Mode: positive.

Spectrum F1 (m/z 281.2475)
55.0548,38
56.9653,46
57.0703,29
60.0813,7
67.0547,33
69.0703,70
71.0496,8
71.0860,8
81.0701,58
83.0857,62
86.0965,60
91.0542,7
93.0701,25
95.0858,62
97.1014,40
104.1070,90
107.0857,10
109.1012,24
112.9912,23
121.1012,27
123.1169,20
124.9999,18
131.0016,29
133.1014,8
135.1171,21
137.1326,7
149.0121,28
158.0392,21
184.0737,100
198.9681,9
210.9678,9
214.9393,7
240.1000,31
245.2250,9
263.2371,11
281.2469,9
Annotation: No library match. Formula: undetermined. Losses from the precursor: H2O to 263.2371. Fragments with one fitting formula: 137.1326 C10H17+, 135.1171 C10H15+, 123.1169 C9H15+, 121.1012 C9H13+, 109.1012 C8H13+, 107.0857 C8H11+, 97.1014 C7H13+, 95.0858 C7H11+, 93.0701 C7H9+, 83.0857 C6H11+, 81.0701 C6H9+, 71.0860 C5H11+, 71.0496 C4H7O+, 69.0703 C5H9+, 67.0547 C5H7+, 60.0813 C3H10N+, 57.0703 C4H9+, 55.0548 C4H7+. It comes off at 6.5 min.

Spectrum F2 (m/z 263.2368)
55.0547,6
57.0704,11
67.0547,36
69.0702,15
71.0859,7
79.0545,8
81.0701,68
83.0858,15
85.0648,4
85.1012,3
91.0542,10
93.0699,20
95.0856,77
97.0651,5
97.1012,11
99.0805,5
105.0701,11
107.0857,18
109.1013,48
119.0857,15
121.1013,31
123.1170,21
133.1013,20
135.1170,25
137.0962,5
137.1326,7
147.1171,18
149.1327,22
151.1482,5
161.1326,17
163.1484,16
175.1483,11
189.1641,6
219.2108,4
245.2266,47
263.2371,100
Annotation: Composition C18H31O+; not identified further. Likely class: Fatty Acyls. It comes off at 6.4 min.
Peak formulas, by exact mass: 263.2371 = C18H31O+ (precursor) | 245.2266 = C18H29+ (loss of H2O) | 219.2108 = C16H27+ (loss of C2H4O) | 189.1641 = C14H21+ (loss of C4H10O) | 175.1483 = C13H19+ (loss of C5H12O) | 163.1484 = C12H19+ | 161.1326 = C12H17+ | 151.1482 = C11H19+ | 149.1327 = C11H17+ | 147.1171 = C11H15+ | 137.1326 = C10H17+ | 137.0962 = C9H13O+ | 135.1170 = C10H15+ | 133.1013 = C10H13+ | 123.1170 = C9H15+ | 121.1013 = C9H13+ | 119.0857 = C9H11+ | 109.1013 = C8H13+ | 107.0857 = C8H11+ | 105.0701 = C8H9+ | 99.0805 = C6H11O+ | 97.1012 = C7H13+ | 97.0651 = C6H9O+ | 95.0856 = C7H11+ | 93.0699 = C7H9+ | 91.0542 = C7H7+ | 85.1012 = C6H13+ | 85.0648 = C5H9O+ | 83.0858 = C6H11+ | 81.0701 = C6H9+ | 79.0545 = C6H7+ | 71.0859 = C5H11+ | 69.0702 = C5H9+ | 67.0547 = C5H7+ | 57.0704 = C4H9+ | 55.0547 = C4H7+

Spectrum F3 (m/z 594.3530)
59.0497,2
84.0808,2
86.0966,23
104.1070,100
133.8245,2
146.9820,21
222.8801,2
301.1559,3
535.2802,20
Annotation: A weak lead: LPC 22:4, C30H54NO7P, [M+Na]+. It comes off at 6.5 min.
Peak formulas, by exact mass: 535.2802 = C27H45NaO7P+ (loss of C3H9N) | 146.9820 = C2H5NaO4P+ | 104.1070 = C5H14NO+ | 86.0966 = C5H12N+

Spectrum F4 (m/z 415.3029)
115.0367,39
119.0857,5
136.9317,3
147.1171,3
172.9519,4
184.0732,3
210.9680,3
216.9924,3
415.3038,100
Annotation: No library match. Formula: undetermined. Fragments with one fitting formula: 147.1171 C11H15+, 119.0857 C9H11+. It comes off at 6.4 min.

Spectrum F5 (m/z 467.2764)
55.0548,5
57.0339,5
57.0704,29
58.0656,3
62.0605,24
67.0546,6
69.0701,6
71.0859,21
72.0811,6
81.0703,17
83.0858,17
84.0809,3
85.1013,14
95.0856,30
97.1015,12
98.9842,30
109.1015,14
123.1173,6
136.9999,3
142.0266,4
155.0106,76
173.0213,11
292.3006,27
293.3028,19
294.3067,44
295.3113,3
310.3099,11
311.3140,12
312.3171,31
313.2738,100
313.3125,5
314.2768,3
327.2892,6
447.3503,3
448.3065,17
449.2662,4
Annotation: Ion formula probably C22H44O8P+. This scan alone may not settle the call. It comes off at 6.6 min.
Peak formulas, by exact mass: 449.2662 = C22H42O7P+ (loss of H2O) | 327.2892 = C20H39O3+ | 313.2738 = C19H37O3+ | 173.0213 = C3H10O6P+ | 155.0106 = C3H8O5P+ | 123.1173 = C9H15+ | 109.1015 = C8H13+ | 98.9842 = H4O4P+ | 97.1015 = C7H13+ | 95.0856 = C7H11+ | 85.1013 = C6H13+ | 83.0858 = C6H11+ | 81.0703 = C6H9+ | 71.0859 = C5H11+ | 69.0701 = C5H9+ | 67.0546 = C5H7+ | 57.0704 = C4H9+ | 57.0339 = C3H5O+ | 55.0548 = C4H7+

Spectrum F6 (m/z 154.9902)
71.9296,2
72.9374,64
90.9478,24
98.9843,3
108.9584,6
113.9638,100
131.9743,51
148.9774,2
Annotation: Reads as inorganic or metal-containing ion. It comes off at 6.6 min.

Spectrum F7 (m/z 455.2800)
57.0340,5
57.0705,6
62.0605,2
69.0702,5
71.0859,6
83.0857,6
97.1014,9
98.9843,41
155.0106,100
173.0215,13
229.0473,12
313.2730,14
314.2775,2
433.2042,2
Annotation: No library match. Formula: undetermined. Fragments with one fitting formula: 97.1014 C7H13+, 83.0857 C6H11+, 71.0859 C5H11+, 69.0702 C5H9+, 57.0705 C4H9+, 57.0340 C3H5O+. It comes off at 6.4 min.

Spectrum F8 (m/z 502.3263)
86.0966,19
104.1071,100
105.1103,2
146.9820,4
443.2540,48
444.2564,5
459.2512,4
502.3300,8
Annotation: Likely formula C24H50NO6P ([M+Na]+, ion C24H50NNaO6P+). Likely class: Glycerophospholipids. It comes off at 6.4 min.
Peak formulas, by exact mass: 502.3300 = C24H50NNaO6P+ (precursor) | 443.2540 = C21H41NaO6P+ (loss of C3H9N) | 104.1071 = C5H14NO+ | 86.0966 = C5H12N+

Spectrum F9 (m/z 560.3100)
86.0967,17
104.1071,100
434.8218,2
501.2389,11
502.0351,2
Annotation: Likely the lipid LPC 18:1 (C26H52NO7P, [M+K]+). It comes off at 6.4 min.
Peak formulas, by exact mass: 501.2389 = C23H43KO7P+ (loss of C3H9N) | 104.1071 = C5H14NO+ | 86.0967 = C5H12N+

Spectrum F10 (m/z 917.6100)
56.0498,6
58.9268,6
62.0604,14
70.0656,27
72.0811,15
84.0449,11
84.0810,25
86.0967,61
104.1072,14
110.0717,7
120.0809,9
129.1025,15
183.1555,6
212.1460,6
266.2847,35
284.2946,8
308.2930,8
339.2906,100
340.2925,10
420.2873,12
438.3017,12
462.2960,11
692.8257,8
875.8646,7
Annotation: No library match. Formula: undetermined. Fragments with one fitting formula: 129.1025 C6H13N2O+, 120.0809 C8H10N+, 110.0717 C5H8N3+, 104.1072 C5H14NO+, 86.0967 C5H12N+, 84.0810 C5H10N+, 84.0449 C4H6NO+, 72.0811 C4H10N+, 70.0656 C4H8N+, 62.0604 C2H8NO+, 56.0498 C3H6N+. Possible markers: 86.0967 (leucine or isoleucine immonium), 84.0810 (lysine or pipecolate immonium), 70.0656 (proline immonium). It comes off at 6.4 min.

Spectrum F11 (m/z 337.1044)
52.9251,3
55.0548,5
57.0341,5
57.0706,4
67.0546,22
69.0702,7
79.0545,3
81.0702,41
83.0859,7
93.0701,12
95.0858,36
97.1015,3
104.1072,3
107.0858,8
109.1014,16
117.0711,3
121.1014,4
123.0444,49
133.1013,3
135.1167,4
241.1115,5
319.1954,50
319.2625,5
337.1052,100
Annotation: Likely formula C18H18O5 ([M+Na]+, ion C18H18NaO5+). It comes off at 6.5 min.
Peak formulas, by exact mass: 337.1052 = C18H18NaO5+ (precursor) | 135.1167 = C10H15+ | 133.1013 = C10H13+ | 123.0444 = C7H7O2+ | 121.1014 = C9H13+ | 109.1014 = C8H13+ | 107.0858 = C8H11+ | 97.1015 = C7H13+ | 95.0858 = C7H11+ | 93.0701 = C7H9+ | 83.0859 = C6H11+ | 81.0702 = C6H9+ | 79.0545 = C6H7+ | 69.0702 = C5H9+ | 67.0546 = C5H7+ | 57.0706 = C4H9+ | 57.0341 = C3H5O+ | 55.0548 = C4H7+

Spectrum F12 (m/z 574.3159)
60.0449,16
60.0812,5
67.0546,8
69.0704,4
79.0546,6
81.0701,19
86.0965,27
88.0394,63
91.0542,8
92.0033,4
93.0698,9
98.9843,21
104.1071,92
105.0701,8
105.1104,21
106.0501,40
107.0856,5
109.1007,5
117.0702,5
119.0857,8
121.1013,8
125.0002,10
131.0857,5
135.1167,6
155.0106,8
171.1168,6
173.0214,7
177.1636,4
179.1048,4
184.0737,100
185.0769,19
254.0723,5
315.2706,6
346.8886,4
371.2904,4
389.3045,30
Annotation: Likely the lipid LPS 22:4 (C28H48NO9P, [M+H]+). It comes off at 6.5 min.
Peak formulas, by exact mass: 389.3045 = C25H41O3+ | 184.0737 = C5H15NO4P+ | 177.1636 = C13H21+ | 173.0214 = C3H10O6P+ | 171.1168 = C13H15+ | 155.0106 = C3H8O5P+ | 135.1167 = C10H15+ | 131.0857 = C10H11+ | 125.0002 = C2H6O4P+ | 121.1013 = C9H13+ | 119.0857 = C9H11+ | 117.0702 = C9H9+ | 109.1007 = C8H13+ | 107.0856 = C8H11+ | 106.0501 = C3H8NO3+ | 105.0701 = C8H9+ | 104.1071 = C5H14NO+ | 98.9843 = H4O4P+ | 93.0698 = C7H9+ | 91.0542 = C7H7+ | 88.0394 = C3H6NO2+ | 86.0965 = C5H12N+ | 81.0701 = C6H9+ | 79.0546 = C6H7+ | 69.0704 = C5H9+ | 67.0546 = C5H7+ | 60.0812 = C3H10N+ | 60.0449 = C2H6NO+

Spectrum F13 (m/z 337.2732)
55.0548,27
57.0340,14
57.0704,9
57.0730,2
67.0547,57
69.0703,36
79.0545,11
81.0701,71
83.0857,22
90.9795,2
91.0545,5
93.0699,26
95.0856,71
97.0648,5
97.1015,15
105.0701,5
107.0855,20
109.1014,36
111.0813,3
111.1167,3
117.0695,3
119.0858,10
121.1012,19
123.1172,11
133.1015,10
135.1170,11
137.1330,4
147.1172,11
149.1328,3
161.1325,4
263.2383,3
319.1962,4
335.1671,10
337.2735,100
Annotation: Likely the lipid MG 18:2 (C21H38O4, [M+H-H2O]+). It comes off at 6.4 min.
Peak formulas, by exact mass: 337.2735 = C21H37O3+ (precursor) | 263.2383 = C18H31O+ (loss of C3H6O2) | 161.1325 = C12H17+ | 147.1172 = C11H15+ | 137.1330 = C10H17+ | 135.1170 = C10H15+ | 133.1015 = C10H13+ | 123.1172 = C9H15+ | 121.1012 = C9H13+ | 119.0858 = C9H11+ | 109.1014 = C8H13+ | 107.0855 = C8H11+ | 105.0701 = C8H9+ | 97.1015 = C7H13+ | 97.0648 = C6H9O+ | 95.0856 = C7H11+ | 93.0699 = C7H9+ | 91.0545 = C7H7+ | 83.0857 = C6H11+ | 81.0701 = C6H9+ | 79.0545 = C6H7+ | 69.0703 = C5H9+ | 67.0547 = C5H7+ | 57.0704 = C4H9+ | 57.0340 = C3H5O+ | 55.0548 = C4H7+

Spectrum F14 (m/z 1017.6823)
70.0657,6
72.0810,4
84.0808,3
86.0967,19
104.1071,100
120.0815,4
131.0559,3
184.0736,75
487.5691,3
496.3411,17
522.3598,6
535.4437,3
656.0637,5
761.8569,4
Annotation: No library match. Formula: undetermined. Fragments with one fitting formula: 104.1071 C5H14NO+, 86.0967 C5H12N+, 70.0657 C4H8N+. Possible markers: 104.1071 (choline). It comes off at 6.4 min.

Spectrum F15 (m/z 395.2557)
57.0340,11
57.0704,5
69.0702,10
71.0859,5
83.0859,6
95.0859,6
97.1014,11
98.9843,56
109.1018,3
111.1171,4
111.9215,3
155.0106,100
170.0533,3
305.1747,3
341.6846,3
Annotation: A weak lead: LPA O-16:1, C19H39O6P, [M+H]+. It comes off at 6.4 min.
Peak formulas, by exact mass: 155.0106 = C3H8O5P+ | 98.9843 = H4O4P+ | 97.1014 = C7H13+ | 95.0859 = C7H11+ | 83.0859 = C6H11+ | 71.0859 = C5H11+ | 69.0702 = C5H9+ | 57.0704 = C4H9+ | 57.0340 = C3H5O+

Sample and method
Sample origin: Mus musculus
Acquired on: Q Exactive
Study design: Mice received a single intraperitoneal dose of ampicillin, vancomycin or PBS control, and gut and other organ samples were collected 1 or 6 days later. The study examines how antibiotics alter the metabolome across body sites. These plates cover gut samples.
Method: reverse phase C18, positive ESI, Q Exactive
Extract: methanol-water (1:1)
Project: ABX 3D Mouse Plates 1-16
